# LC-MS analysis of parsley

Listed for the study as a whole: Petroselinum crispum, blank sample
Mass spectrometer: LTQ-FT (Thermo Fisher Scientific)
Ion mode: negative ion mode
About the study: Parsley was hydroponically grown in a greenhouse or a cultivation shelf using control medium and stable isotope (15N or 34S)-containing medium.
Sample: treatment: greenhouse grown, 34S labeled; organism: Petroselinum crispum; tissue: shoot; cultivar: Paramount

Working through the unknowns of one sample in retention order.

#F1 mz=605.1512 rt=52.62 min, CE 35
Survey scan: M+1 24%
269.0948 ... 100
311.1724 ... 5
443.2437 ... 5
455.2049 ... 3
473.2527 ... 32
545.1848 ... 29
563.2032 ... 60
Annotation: Ion formula C28H29O15-; adduct and structure open. This scan alone may not settle the call. Some main peaks are unassigned, so the spectrum may be mixed.

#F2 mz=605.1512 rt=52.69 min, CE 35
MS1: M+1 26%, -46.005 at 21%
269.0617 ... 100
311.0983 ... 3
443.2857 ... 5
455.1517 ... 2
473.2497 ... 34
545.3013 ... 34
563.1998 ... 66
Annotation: Best ion formula, uncertain: C28H29O15-. This ion alone may not settle the call. Some main peaks are unassigned, so the spectrum may be mixed.

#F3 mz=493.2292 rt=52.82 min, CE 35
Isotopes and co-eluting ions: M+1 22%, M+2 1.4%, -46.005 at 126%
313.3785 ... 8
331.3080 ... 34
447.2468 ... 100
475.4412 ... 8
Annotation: Best ion formula, uncertain: C22H37O12-. This scan alone may not settle the call. Some main peaks are unassigned, so the spectrum may be mixed.

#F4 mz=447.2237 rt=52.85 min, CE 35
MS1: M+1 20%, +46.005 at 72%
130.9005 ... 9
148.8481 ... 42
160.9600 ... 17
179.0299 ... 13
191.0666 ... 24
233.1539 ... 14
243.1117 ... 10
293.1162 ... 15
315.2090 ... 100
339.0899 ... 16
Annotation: Ion formula C21H35O10-; adduct and structure open. This scan alone may not settle the call. Some main peaks are unassigned, so the spectrum may be mixed.

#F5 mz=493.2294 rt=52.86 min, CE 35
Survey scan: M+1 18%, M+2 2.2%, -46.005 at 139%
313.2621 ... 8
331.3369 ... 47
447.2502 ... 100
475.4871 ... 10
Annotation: Best ion formula, uncertain: C22H37O12-. This scan alone may not settle the call. Some main peaks are unassigned, so the spectrum may be mixed.

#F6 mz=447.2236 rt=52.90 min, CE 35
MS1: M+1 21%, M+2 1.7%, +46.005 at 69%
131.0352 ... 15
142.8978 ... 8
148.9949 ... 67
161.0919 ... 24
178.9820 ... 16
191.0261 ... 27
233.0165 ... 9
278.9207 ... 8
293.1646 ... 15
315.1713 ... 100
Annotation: Ion formula C21H35O10-; adduct and structure open. This scan alone may not settle the call. Some main peaks are unassigned, so the spectrum may be mixed.

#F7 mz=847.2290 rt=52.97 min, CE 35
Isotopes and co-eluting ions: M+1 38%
803.2382 ... 100 <C38H43O19- loss of CO2>
829.4171 ... 3
Annotation: Best ion formula, uncertain: C39H43O21-. Confidence 0.65.

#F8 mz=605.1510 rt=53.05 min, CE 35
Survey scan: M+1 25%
269.0887 ... 100 <C9H17O9->
311.1778 ... 5
443.1930 ... 5
455.1837 ... 2
473.1827 ... 30 <C25H29O9->
545.2981 ... 34
563.2252 ... 70
Annotation: Ion C28H29O15-, likely [M-H]- of C28H30O15; structure open. This scan alone may not settle the call. Confidence 0.93.
Ranked candidates for C28H30O15 [M-H]-: 6''-Acetylapiin, CC(=O)OCC1OC(Oc2cc(O)c3c(=O)cc(-c4ccc(O)cc4)oc3c2)C(OC2OCC(O)(CO)C2O)C(O)C1O (14%); other (86%)

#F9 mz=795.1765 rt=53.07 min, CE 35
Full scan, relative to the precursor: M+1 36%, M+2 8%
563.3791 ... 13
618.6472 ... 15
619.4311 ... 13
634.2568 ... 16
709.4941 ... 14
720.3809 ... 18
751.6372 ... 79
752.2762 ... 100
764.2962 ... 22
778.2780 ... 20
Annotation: Best ion formula, uncertain: C38H35O19-. This scan alone may not settle the call. Some main peaks are unassigned, so the spectrum may be mixed.

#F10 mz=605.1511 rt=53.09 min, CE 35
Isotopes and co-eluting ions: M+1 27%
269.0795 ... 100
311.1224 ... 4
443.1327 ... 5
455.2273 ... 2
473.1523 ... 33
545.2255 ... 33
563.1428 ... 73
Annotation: Best ion formula, uncertain: C28H29O15-.

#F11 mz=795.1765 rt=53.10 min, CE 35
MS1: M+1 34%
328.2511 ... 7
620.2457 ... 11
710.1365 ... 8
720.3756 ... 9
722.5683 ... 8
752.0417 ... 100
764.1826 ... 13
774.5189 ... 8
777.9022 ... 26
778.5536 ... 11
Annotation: Best ion formula, uncertain: C38H35O19-. This scan alone may not settle the call. Some main peaks are unassigned, so the spectrum may be mixed.

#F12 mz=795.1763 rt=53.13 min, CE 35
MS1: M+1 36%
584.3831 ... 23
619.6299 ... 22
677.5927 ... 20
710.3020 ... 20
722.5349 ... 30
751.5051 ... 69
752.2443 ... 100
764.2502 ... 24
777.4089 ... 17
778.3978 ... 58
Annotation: Best ion formula, uncertain: C38H35O19-. This scan alone may not settle the call. Some main peaks are unassigned, so the spectrum may be mixed.

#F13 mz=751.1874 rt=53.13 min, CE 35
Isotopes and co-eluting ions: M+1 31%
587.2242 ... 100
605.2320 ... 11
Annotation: Ion formula C37H35O17-; adduct and structure open. This scan alone may not settle the call.

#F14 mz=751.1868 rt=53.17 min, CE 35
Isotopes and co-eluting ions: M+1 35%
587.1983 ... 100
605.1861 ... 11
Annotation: Ion formula C37H35O17-; adduct and structure open. This scan alone may not settle the call. Some main peaks are unassigned, so the spectrum may be mixed.

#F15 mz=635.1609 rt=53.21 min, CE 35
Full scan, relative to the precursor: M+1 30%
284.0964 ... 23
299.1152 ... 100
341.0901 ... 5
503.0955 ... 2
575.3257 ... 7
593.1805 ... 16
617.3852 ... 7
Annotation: Best ion formula, uncertain: C29H31O16-. This ion alone may not settle the call.

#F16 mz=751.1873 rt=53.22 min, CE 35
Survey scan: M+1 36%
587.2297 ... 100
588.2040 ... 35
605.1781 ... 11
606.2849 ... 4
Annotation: Ion formula C37H35O17-; adduct and structure open. This scan alone may not settle the call. Confidence 0.92.

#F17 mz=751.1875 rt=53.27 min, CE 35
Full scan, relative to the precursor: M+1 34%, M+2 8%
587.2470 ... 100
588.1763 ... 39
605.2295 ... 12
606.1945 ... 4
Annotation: Ion formula C37H35O17-; adduct and structure open. This scan alone may not settle the call. Some main peaks are unassigned, so the spectrum may be mixed.

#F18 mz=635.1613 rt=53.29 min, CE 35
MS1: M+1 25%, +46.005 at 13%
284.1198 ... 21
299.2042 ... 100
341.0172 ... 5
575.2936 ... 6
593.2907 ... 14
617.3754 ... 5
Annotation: Best ion formula, uncertain: C29H31O16-. This ion alone may not settle the call.

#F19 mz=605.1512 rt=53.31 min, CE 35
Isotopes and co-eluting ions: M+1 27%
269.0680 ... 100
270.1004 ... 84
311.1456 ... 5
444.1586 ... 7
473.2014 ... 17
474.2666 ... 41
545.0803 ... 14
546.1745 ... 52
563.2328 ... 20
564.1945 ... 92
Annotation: Best ion formula, uncertain: C28H29O15-. Some main peaks are unassigned, so the spectrum may be mixed.

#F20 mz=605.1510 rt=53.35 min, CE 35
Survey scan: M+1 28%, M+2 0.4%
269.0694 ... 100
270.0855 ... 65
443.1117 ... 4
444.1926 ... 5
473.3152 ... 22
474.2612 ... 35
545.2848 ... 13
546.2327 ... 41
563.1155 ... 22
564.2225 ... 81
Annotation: Best ion formula, uncertain: C28H29O15-. This scan alone may not settle the call. Some main peaks are unassigned, so the spectrum may be mixed.

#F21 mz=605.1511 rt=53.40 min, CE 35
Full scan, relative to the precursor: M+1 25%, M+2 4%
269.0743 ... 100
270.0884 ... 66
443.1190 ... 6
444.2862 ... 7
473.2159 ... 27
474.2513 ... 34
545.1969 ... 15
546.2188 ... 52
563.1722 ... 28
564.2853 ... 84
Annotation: Best ion formula, uncertain: C28H29O15-. This scan alone may not settle the call. Some main peaks are unassigned, so the spectrum may be mixed.

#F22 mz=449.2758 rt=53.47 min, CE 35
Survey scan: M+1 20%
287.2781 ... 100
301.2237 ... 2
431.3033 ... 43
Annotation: Ion formula C22H41O9-; adduct and structure open. This scan alone may not settle the call.

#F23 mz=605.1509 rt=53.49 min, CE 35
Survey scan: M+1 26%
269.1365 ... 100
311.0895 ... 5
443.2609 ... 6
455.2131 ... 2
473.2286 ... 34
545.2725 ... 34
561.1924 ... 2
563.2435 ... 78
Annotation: Best ion formula, uncertain: C28H29O15-. This scan alone may not settle the call. Some main peaks are unassigned, so the spectrum may be mixed.

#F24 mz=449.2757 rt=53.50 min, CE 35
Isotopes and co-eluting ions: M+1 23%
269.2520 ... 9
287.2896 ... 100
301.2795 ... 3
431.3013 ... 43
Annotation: Ion formula C22H41O9-; adduct and structure open. This scan alone may not settle the call. Some main peaks are unassigned, so the spectrum may be mixed.

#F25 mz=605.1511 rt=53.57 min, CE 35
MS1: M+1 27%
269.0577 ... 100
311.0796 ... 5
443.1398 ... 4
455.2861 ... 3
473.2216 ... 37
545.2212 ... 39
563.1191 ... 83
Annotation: Best ion formula, uncertain: C26H30NaO15-. This ion alone may not settle the call. Some main peaks are unassigned, so the spectrum may be mixed.

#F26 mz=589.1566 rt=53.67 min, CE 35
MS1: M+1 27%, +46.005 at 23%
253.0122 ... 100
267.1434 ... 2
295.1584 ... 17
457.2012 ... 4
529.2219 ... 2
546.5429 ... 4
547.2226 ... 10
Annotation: Ion formula C28H29O14-; adduct and structure open. This scan alone may not settle the call.

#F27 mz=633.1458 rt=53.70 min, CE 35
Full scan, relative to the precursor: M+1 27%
469.2470 ... 5
507.2380 ... 6
570.2994 ... 5
572.3309 ... 8
573.3106 ... 11
586.5296 ... 9
589.1537 ... 100 <C28H29O14- loss of CO2>
591.1430 ... 6
614.2409 ... 32
615.3238 ... 16
Annotation: Best ion formula, uncertain: C29H29O16-. Confidence 0.54.

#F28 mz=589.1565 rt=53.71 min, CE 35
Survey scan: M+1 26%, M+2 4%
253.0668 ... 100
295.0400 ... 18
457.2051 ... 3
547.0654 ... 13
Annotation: Ion C28H29O14-, likely [M-H]- of C28H30O14; structure open. This scan alone may not settle the call. Confidence 0.89.

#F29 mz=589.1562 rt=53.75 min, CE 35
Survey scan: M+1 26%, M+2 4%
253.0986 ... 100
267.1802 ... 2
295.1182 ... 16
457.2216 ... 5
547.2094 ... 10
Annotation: Ion formula C28H29O14-; adduct and structure open. This scan alone may not settle the call. Some main peaks are unassigned, so the spectrum may be mixed.

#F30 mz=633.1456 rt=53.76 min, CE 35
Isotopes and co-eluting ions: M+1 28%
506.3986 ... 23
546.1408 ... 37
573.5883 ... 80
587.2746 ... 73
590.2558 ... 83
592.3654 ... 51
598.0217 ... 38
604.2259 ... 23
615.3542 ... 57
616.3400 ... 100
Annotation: Best ion formula, uncertain: C29H29O16-. This scan alone may not settle the call. Some main peaks are unassigned, so the spectrum may be mixed.
